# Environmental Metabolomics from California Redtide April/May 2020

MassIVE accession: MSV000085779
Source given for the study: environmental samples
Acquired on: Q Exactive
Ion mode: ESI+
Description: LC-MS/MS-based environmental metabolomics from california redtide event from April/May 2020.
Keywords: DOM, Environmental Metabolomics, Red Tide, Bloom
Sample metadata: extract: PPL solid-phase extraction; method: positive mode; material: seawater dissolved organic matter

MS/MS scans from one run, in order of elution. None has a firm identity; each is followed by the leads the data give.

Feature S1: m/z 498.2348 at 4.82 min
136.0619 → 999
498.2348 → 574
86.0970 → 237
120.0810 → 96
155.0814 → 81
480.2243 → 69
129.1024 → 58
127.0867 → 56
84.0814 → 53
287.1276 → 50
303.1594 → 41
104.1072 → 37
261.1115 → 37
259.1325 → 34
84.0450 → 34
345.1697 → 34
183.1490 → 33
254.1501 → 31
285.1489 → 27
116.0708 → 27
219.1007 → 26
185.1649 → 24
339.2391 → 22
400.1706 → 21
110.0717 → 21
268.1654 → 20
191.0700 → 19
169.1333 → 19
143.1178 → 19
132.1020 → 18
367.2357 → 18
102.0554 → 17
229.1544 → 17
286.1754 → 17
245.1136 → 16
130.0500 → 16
Ranked ion formulas (unconfirmed): C25H32N5O6+, score 0.19. Fragments with one fitting formula: 155.0814 C7H11N2O2+, 136.0619 C5H6N5+, 129.1024 C6H13N2O+, 127.0867 C6H11N2O+, 120.0810 C8H10N+, 86.0970 C5H12N+, 84.0814 C5H10N+. Possible markers: 136.0619 (protonated adenine), 86.0970 (leucine or isoleucine immonium).

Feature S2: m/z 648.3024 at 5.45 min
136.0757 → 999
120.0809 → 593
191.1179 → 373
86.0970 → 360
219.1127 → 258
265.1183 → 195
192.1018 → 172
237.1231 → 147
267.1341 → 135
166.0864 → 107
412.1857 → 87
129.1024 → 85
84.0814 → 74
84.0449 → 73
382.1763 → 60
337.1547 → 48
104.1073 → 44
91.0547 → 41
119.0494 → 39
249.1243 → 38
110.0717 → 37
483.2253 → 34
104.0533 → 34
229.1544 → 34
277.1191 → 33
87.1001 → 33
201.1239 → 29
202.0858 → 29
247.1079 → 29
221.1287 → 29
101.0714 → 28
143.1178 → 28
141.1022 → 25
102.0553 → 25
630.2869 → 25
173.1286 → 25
Ion formula probably C34H42N5O8+. This ion alone may not settle the call.
Peak assignments: 84.0449 C4H6NO+ | 84.0814 C5H10N+ | 86.0970 C5H12N+ | 91.0547 C7H7+ | 104.1073 C5H14NO+ | 120.0809 C8H10N+ | 129.1024 C6H13N2O+ | 136.0757 C8H10NO+ | 166.0864 C9H12NO2+ | 191.1179 C11H15N2O+ | 192.1018 C11H14NO2+ | 219.1127 C12H15N2O2+ | 237.1231 C12H17N2O3+ | 265.1183 C13H17N2O4+ | 267.1341 C13H19N2O4+ | 337.1547 C20H21N2O3+ | 382.1763 C21H24N3O4+ | 412.1857 C22H26N3O5+

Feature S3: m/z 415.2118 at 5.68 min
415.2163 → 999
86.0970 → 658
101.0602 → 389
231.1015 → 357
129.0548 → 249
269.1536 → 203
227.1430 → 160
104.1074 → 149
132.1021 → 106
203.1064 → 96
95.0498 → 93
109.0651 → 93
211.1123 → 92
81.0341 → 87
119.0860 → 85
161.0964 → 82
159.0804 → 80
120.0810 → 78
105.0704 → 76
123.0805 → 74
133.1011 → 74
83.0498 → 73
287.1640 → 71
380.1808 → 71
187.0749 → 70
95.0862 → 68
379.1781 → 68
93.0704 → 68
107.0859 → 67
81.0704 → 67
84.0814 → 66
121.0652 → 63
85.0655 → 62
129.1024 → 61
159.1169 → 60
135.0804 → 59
Ranked ion formulas (unconfirmed): C17H31N6O4S+, score 0.19. Neutral losses: C6H10O4 to 269.1536. Fragments with one fitting formula: 159.1169 C12H15+, 135.0804 C9H11O+, 133.1011 C10H13+, 132.1021 C6H14NO2+, 129.1024 C6H13N2O+, 129.0548 C6H9O3+, 123.0805 C8H11O+, 121.0652 C8H9O+, 120.0810 C8H10N+, 119.0860 C9H11+, 109.0651 C7H9O+, 107.0859 C8H11+, 105.0704 C8H9+, 104.1074 C5H14NO+, 101.0602 C5H9O2+, 95.0862 C7H11+, 95.0498 C6H7O+, 93.0704 C7H9+, 86.0970 C5H12N+, 84.0814 C5H10N+, 83.0498 C5H7O+, 81.0704 C6H9+, 81.0341 C5H5O+. Possible markers: 104.1074 (choline), 86.0970 (leucine or isoleucine immonium).

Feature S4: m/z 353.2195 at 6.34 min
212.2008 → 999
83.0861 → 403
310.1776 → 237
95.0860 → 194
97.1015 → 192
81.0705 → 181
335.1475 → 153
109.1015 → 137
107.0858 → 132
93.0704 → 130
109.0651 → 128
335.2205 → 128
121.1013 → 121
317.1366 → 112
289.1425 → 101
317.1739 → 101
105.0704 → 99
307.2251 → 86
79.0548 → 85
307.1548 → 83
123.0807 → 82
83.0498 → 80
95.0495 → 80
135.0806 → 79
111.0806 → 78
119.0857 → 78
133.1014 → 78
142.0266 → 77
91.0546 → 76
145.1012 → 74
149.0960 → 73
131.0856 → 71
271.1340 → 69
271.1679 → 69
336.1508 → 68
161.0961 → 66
Neutral losses: C2H8NO4P to 212.2008. Fragments with one fitting formula: 149.0960 C10H13O+, 145.1012 C11H13+, 135.0806 C9H11O+, 133.1014 C10H13+, 131.0856 C10H11+, 123.0807 C8H11O+, 121.1013 C9H13+, 119.0857 C9H11+, 111.0806 C7H11O+, 109.1015 C8H13+, 109.0651 C7H9O+, 107.0858 C8H11+, 105.0704 C8H9+, 97.1015 C7H13+, 95.0860 C7H11+, 95.0495 C6H7O+, 93.0704 C7H9+, 91.0546 C7H7+, 83.0861 C6H11+, 83.0498 C5H7O+, 81.0705 C6H9+, 79.0548 C6H7+.

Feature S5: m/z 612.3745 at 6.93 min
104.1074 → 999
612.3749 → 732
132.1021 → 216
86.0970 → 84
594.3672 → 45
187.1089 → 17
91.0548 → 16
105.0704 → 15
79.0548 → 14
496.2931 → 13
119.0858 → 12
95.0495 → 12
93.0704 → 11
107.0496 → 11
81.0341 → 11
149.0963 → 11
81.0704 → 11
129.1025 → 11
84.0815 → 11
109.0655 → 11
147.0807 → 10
Fragments with one fitting formula: 132.1021 C6H14NO2+, 104.1074 C5H14NO+, 86.0970 C5H12N+. Possible markers: 104.1074 (choline).

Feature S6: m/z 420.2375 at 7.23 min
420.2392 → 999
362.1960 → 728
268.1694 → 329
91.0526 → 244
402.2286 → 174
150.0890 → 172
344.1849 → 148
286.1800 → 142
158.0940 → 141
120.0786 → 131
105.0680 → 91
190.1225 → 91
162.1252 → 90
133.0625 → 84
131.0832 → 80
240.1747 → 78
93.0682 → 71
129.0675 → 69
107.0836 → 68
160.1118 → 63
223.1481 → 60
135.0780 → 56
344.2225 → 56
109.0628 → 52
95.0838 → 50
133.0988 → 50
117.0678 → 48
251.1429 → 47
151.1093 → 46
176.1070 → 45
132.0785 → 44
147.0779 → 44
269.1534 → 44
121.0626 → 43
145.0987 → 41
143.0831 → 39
Likely formula C23H33NO6 ([M+H]+, ion C23H34NO6+).
Peak assignments: 160.1118 C11H14N+ | 176.1070 C11H14NO+ | 190.1225 C12H16NO+ | 223.1481 C17H19+ loss of C6H15NO6 | 240.1747 C17H22N+ loss of C6H12O6 | 268.1694 C18H22NO+ loss of C5H12O5 | 269.1534 C18H21O2+ loss of C5H13NO4 | 286.1800 C18H24NO2+ loss of C5H10O4 | 344.1849 C20H26NO4+ loss of C3H8O2 | 344.2225 C21H30NO3+ loss of C2H4O3 | 362.1960 C20H28NO5+ loss of C3H6O | 402.2286 C23H32NO5+ loss of H2O | 420.2392 precursor

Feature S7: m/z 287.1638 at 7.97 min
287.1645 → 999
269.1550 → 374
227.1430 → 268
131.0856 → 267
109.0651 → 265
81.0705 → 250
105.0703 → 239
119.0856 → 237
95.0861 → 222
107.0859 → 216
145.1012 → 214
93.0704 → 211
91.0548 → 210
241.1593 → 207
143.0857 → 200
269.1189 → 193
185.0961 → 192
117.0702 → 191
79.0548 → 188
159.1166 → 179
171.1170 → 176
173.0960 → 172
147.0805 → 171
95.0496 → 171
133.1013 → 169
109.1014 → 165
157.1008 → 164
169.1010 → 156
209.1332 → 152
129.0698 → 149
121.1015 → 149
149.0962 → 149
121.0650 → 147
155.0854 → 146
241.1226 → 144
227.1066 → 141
Ion formula C18H23O3+; adduct and structure open.
Peak assignments: 79.0548 C6H7+ | 81.0705 C6H9+ | 91.0548 C7H7+ loss of C11H16O3 | 93.0704 C7H9+ loss of C11H14O3 | 95.0496 C6H7O+ loss of C12H16O2 | 95.0861 C7H11+ loss of C11H12O3 | 105.0703 C8H9+ loss of C10H14O3 | 107.0859 C8H11+ loss of C10H12O3 | 109.0651 C7H9O+ loss of C11H14O2 | 109.1014 C8H13+ loss of C10H10O3 | 117.0702 C9H9+ loss of C9H14O3 | 119.0856 C9H11+ loss of C9H12O3 | 121.0650 C8H9O+ loss of C10H14O2 | 121.1015 C9H13+ loss of C9H10O3 | 129.0698 C10H9+ loss of C8H14O3 | 131.0856 C10H11+ loss of C8H12O3 | 133.1013 C10H13+ loss of C8H10O3 | 143.0857 C11H11+ loss of C7H12O3 | 145.1012 C11H13+ loss of C7H10O3 | 147.0805 C10H11O+ loss of C8H12O2 | 149.0962 C10H13O+ loss of C8H10O2 | 155.0854 C12H11+ loss of C6H12O3 | 157.1008 C12H13+ loss of C6H10O3 | 159.1166 C12H15+ loss of C6H8O3 | 169.1010 C13H13+ loss of C5H10O3 | 171.1170 C13H15+ loss of C5H8O3 | 173.0960 C12H13O+ loss of C6H10O2 | 185.0961 C13H13O+ loss of C5H10O2 | 209.1332 C16H17+ loss of C2H6O3 | 227.1066 C15H15O2+ loss of C3H8O | 227.1430 C16H19O+ loss of C2H4O2 | 241.1226 C16H17O2+ loss of C2H6O | 241.1593 C17H21O+ loss of CH2O2 | 287.1645 precursor

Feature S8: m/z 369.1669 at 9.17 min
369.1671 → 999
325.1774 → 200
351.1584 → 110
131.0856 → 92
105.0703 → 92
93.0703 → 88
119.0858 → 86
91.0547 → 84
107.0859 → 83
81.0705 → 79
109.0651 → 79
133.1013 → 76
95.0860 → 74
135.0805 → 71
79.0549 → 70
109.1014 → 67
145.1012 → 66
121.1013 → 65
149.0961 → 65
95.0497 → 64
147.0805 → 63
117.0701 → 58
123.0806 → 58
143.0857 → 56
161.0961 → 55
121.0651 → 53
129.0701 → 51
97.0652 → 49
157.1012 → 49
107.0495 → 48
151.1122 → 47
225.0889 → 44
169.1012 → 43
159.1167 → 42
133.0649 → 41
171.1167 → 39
Likely formula C20H26O5 ([M+Na]+, ion C20H26NaO5+).
Peak assignments: 79.0549 C6H7+ | 81.0705 C6H9+ | 91.0547 C7H7+ | 93.0703 C7H9+ | 95.0497 C6H7O+ | 95.0860 C7H11+ | 97.0652 C6H9O+ | 105.0703 C8H9+ | 107.0495 C7H7O+ | 107.0859 C8H11+ | 109.0651 C7H9O+ | 109.1014 C8H13+ | 117.0701 C9H9+ | 119.0858 C9H11+ | 121.0651 C8H9O+ | 121.1013 C9H13+ | 123.0806 C8H11O+ | 129.0701 C10H9+ | 131.0856 C10H11+ | 133.0649 C9H9O+ | 133.1013 C10H13+ | 135.0805 C9H11O+ | 143.0857 C11H11+ | 145.1012 C11H13+ | 147.0805 C10H11O+ | 149.0961 C10H13O+ | 151.1122 C10H15O+ | 157.1012 C12H13+ | 159.1167 C12H15+ | 161.0961 C11H13O+ | 169.1012 C13H13+ | 171.1167 C13H15+ loss of C7H11NaO5 | 225.0889 C13H14NaO2+ loss of C7H12O3 | 325.1774 C19H26NaO3+ loss of CO2 | 369.1671 precursor

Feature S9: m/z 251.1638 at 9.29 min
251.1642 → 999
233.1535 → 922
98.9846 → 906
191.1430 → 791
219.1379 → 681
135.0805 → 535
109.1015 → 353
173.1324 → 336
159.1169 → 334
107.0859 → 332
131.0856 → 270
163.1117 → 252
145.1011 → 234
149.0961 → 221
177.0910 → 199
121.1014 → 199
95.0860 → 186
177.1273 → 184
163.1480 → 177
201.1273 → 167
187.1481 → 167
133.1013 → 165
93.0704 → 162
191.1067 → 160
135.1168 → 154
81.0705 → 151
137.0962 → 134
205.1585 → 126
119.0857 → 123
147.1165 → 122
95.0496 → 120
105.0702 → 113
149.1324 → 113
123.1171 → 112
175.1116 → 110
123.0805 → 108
Likely formula C15H22O3 ([M+H]+, ion C15H23O3+).
Peak assignments: 81.0705 C6H9+ loss of C9H14O3 | 93.0704 C7H9+ loss of C8H14O3 | 95.0496 C6H7O+ loss of C9H16O2 | 95.0860 C7H11+ loss of C8H12O3 | 105.0702 C8H9+ loss of C7H14O3 | 107.0859 C8H11+ loss of C7H12O3 | 109.1015 C8H13+ loss of C7H10O3 | 119.0857 C9H11+ loss of C6H12O3 | 121.1014 C9H13+ loss of C6H10O3 | 123.0805 C8H11O+ loss of C7H12O2 | 123.1171 C9H15+ loss of C6H8O3 | 131.0856 C10H11+ loss of C5H12O3 | 133.1013 C10H13+ loss of C5H10O3 | 135.0805 C9H11O+ loss of C6H12O2 | 135.1168 C10H15+ loss of C5H8O3 | 137.0962 C9H13O+ loss of C6H10O2 | 145.1011 C11H13+ loss of C4H10O3 | 147.1165 C11H15+ loss of C4H8O3 | 149.0961 C10H13O+ loss of C5H10O2 | 149.1324 C11H17+ loss of C4H6O3 | 159.1169 C12H15+ loss of C3H8O3 | 163.1117 C11H15O+ loss of C4H8O2 | 163.1480 C12H19+ loss of C3H4O3 | 173.1324 C13H17+ loss of C2H6O3 | 175.1116 C12H15O+ loss of C3H8O2 | 177.0910 C11H13O2+ loss of C4H10O | 177.1273 C12H17O+ loss of C3H6O2 | 187.1481 C14H19+ loss of CH2O2 + H2O | 191.1067 C12H15O2+ loss of C3H8O | 191.1430 C13H19O+ loss of C2H4O2 | 201.1273 C14H17O+ loss of CH6O2 | 205.1585 C14H21O+ loss of CH2O2 | 219.1379 C14H19O2+ loss of CH4O | 233.1535 C15H21O2+ loss of H2O | 251.1642 precursor

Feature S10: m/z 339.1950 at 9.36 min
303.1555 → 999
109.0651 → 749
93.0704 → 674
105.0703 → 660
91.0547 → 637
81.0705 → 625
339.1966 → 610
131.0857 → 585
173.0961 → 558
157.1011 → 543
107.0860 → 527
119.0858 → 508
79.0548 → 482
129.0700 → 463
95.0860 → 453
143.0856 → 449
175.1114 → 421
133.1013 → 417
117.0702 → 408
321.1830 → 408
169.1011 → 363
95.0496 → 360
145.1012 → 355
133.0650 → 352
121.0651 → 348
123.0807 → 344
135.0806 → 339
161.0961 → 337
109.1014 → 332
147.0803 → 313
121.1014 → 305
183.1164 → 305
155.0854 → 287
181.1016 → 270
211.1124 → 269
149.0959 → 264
Ion formula C22H27O3+; adduct and structure open.
Peak assignments: 79.0548 C6H7+ | 81.0705 C6H9+ | 91.0547 C7H7+ | 93.0704 C7H9+ | 95.0496 C6H7O+ | 95.0860 C7H11+ | 105.0703 C8H9+ | 107.0860 C8H11+ | 109.0651 C7H9O+ | 109.1014 C8H13+ | 117.0702 C9H9+ | 119.0858 C9H11+ | 121.0651 C8H9O+ | 121.1014 C9H13+ | 123.0807 C8H11O+ | 129.0700 C10H9+ | 131.0857 C10H11+ | 133.0650 C9H9O+ | 133.1013 C10H13+ | 135.0806 C9H11O+ | 143.0856 C11H11+ loss of C11H16O3 | 145.1012 C11H13+ loss of C11H14O3 | 147.0803 C10H11O+ loss of C12H16O2 | 149.0959 C10H13O+ loss of C12H14O2 | 155.0854 C12H11+ loss of C10H16O3 | 157.1011 C12H13+ loss of C10H14O3 | 161.0961 C11H13O+ loss of C11H14O2 | 169.1011 C13H13+ loss of C9H14O3 | 173.0961 C12H13O+ loss of C10H14O2 | 175.1114 C12H15O+ loss of C10H12O2 | 181.1016 C14H13+ loss of C8H14O3 | 183.1164 C14H15+ loss of C8H12O3 | 211.1124 C15H15O+ loss of C7H12O2 | 339.1966 precursor

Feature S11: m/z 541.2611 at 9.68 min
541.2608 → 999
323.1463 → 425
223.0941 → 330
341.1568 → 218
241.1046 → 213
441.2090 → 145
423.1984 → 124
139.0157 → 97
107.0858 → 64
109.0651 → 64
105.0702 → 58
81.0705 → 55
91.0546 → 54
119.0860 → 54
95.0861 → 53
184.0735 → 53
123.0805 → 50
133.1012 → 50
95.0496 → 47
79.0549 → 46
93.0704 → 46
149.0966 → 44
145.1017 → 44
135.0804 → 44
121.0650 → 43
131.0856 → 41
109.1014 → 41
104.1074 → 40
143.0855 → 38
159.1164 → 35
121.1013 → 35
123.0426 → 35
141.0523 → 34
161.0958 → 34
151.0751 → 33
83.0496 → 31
Likely formula C25H42O11 ([M+Na]+, ion C25H42NaO11+). This ion alone may not settle the call.
Peak assignments: 79.0549 C6H7+ | 81.0705 C6H9+ | 83.0496 C5H7O+ | 91.0546 C7H7+ | 93.0704 C7H9+ | 95.0496 C6H7O+ | 95.0861 C7H11+ | 105.0702 C8H9+ | 107.0858 C8H11+ | 109.0651 C7H9O+ | 109.1014 C8H13+ | 119.0860 C9H11+ | 121.0650 C8H9O+ | 121.1013 C9H13+ | 123.0426 C5H8NaO2+ | 123.0805 C8H11O+ | 131.0856 C10H11+ | 133.1012 C10H13+ | 135.0804 C9H11O+ | 141.0523 C5H10NaO3+ | 143.0855 C11H11+ | 145.1017 C11H13+ | 149.0966 C10H13O+ | 151.0751 C9H11O2+ | 159.1164 C12H15+ | 161.0958 C11H13O+ | 184.0735 C9H12O4+• | 223.0941 C10H16NaO4+ | 241.1046 C10H18NaO5+ | 323.1463 C15H24NaO6+ | 341.1568 C15H26NaO7+ | 423.1984 C20H32NaO8+ loss of C5H10O3 | 441.2090 C20H34NaO9+ loss of C5H8O2 | 541.2608 precursor

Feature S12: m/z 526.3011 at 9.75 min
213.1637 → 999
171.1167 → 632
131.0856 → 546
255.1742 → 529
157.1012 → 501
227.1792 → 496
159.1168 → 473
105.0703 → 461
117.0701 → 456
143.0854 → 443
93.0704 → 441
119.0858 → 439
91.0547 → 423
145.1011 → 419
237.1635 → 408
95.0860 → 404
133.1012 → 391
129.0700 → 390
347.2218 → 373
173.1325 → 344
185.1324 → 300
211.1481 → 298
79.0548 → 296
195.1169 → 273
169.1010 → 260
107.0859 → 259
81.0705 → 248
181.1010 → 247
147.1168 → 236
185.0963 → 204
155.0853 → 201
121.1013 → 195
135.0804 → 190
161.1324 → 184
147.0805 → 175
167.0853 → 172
Likely formula C27H40O9 ([M+NH4]+, ion C27H44NO9+).
Peak assignments: 79.0548 C6H7+ | 81.0705 C6H9+ | 91.0547 C7H7+ | 93.0704 C7H9+ | 95.0860 C7H11+ | 105.0703 C8H9+ | 107.0859 C8H11+ | 117.0701 C9H9+ | 119.0858 C9H11+ | 121.1013 C9H13+ | 129.0700 C10H9+ | 131.0856 C10H11+ | 133.1012 C10H13+ | 135.0804 C9H11O+ | 143.0854 C11H11+ | 145.1011 C11H13+ | 147.0805 C10H11O+ | 147.1168 C11H15+ | 155.0853 C12H11+ | 157.1012 C12H13+ | 159.1168 C12H15+ | 161.1324 C12H17+ | 167.0853 C13H11+ | 169.1010 C13H13+ | 171.1167 C13H15+ | 173.1325 C13H17+ | 181.1010 C14H13+ | 185.0963 C13H13O+ | 185.1324 C14H17+ | 195.1169 C15H15+ | 211.1481 C16H19+ | 213.1637 C16H21+ | 227.1792 C17H23+ | 237.1635 C18H21+ | 255.1742 C18H23O+ | 347.2218 C21H31O4+ loss of C6H13NO5

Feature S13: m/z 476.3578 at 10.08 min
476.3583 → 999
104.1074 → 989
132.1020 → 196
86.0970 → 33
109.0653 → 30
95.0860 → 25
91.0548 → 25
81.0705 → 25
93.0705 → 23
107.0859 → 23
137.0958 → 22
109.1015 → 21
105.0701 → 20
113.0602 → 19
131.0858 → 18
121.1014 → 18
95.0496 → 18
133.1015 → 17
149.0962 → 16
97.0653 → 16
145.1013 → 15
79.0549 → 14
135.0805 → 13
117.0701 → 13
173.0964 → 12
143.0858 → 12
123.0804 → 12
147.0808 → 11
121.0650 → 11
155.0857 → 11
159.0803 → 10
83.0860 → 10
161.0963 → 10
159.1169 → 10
Ion formula probably C25H50NO7+.
Peak assignments: 104.1074 C5H14NO+ | 132.1020 C6H14NO2+ | 476.3583 precursor
Chance of each structure for C25H49NO7 [M+H]+: CCCCCCCCCCCCCCC(=O)OCC(O)COC(OCC[N+](C)(C)C)C(=O)[O-], p=0.27 | something else, p=0.73

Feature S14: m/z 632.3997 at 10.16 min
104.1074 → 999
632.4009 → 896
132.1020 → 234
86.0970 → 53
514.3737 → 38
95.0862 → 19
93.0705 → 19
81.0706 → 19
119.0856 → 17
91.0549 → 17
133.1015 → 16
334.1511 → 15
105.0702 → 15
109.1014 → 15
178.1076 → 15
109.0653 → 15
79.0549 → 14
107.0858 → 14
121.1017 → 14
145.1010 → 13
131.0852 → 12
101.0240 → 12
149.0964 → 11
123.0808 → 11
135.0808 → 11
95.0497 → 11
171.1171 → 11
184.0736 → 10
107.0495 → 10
Ranked ion formulas (unconfirmed): C32H58NO11+, score 0.71. Fragments with one fitting formula: 132.1020 C6H14NO2+, 104.1074 C5H14NO+, 86.0970 C5H12N+. Possible markers: 104.1074 (choline).

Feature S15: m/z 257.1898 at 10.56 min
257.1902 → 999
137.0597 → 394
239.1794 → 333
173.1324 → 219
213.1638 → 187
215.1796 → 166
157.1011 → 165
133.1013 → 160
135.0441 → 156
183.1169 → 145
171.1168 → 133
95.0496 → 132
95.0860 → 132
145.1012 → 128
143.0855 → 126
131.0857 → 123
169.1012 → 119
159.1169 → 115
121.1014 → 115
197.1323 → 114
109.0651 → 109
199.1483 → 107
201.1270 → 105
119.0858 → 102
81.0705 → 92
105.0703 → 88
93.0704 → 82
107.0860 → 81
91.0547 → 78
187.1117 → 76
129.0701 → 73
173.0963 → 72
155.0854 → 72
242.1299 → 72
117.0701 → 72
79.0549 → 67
Ion formula C18H25O+; adduct and structure open.
Peak assignments: 79.0549 C6H7+ loss of C12H18O | 81.0705 C6H9+ loss of C12H16O | 91.0547 C7H7+ loss of C11H18O | 93.0704 C7H9+ loss of C11H16O | 95.0496 C6H7O+ loss of C12H18 | 95.0860 C7H11+ loss of C11H14O | 105.0703 C8H9+ loss of C10H16O | 107.0860 C8H11+ loss of C10H14O | 109.0651 C7H9O+ loss of C11H16 | 117.0701 C9H9+ loss of C9H16O | 119.0858 C9H11+ loss of C9H14O | 121.1014 C9H13+ loss of C9H12O | 129.0701 C10H9+ loss of C8H16O | 131.0857 C10H11+ loss of C8H14O | 133.1013 C10H13+ loss of C8H12O | 143.0855 C11H11+ loss of C7H14O | 145.1012 C11H13+ loss of C7H12O | 155.0854 C12H11+ loss of C6H14O | 157.1011 C12H13+ loss of C6H12O | 159.1169 C12H15+ loss of C6H10O | 169.1012 C13H13+ loss of C5H12O | 171.1168 C13H15+ loss of C5H10O | 173.0963 C12H13O+ loss of C6H12 | 173.1324 C13H17+ loss of C5H8O | 183.1169 C14H15+ loss of C4H10O | 187.1117 C13H15O+ loss of C5H10 | 197.1323 C15H17+ loss of C3H8O | 199.1483 C15H19+ loss of C3H6O | 201.1270 C14H17O+ loss of C4H8 | 213.1638 C16H21+ loss of C2H4O | 215.1796 C16H23+ loss of C2H2O | 239.1794 C18H23+ loss of H2O | 257.1902 precursor

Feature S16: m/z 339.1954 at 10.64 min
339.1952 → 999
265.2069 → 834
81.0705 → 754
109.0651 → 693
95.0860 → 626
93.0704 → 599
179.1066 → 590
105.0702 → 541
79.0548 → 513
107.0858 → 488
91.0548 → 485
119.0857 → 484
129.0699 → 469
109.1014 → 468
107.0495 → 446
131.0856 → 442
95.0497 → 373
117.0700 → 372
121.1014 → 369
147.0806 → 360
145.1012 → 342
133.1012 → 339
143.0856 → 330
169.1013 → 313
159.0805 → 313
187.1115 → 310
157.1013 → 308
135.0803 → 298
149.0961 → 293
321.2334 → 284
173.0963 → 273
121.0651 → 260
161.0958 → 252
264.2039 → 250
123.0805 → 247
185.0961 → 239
Ion formula probably C22H27O3+.
Peak assignments: 79.0548 C6H7+ | 81.0705 C6H9+ | 91.0548 C7H7+ | 93.0704 C7H9+ | 95.0497 C6H7O+ | 95.0860 C7H11+ | 105.0702 C8H9+ | 107.0495 C7H7O+ | 107.0858 C8H11+ | 109.0651 C7H9O+ | 109.1014 C8H13+ | 117.0700 C9H9+ | 119.0857 C9H11+ | 121.0651 C8H9O+ | 121.1014 C9H13+ | 123.0805 C8H11O+ | 129.0699 C10H9+ | 131.0856 C10H11+ | 133.1012 C10H13+ | 135.0803 C9H11O+ | 143.0856 C11H11+ loss of C11H16O3 | 145.1012 C11H13+ loss of C11H14O3 | 147.0806 C10H11O+ loss of C12H16O2 | 149.0961 C10H13O+ loss of C12H14O2 | 157.1013 C12H13+ loss of C10H14O3 | 159.0805 C11H11O+ loss of C11H16O2 | 161.0958 C11H13O+ loss of C11H14O2 | 169.1013 C13H13+ loss of C9H14O3 | 173.0963 C12H13O+ loss of C10H14O2 | 179.1066 C11H15O2+ loss of C11H12O | 185.0961 C13H13O+ loss of C9H14O2 | 187.1115 C13H15O+ loss of C9H12O2 | 339.1952 precursor
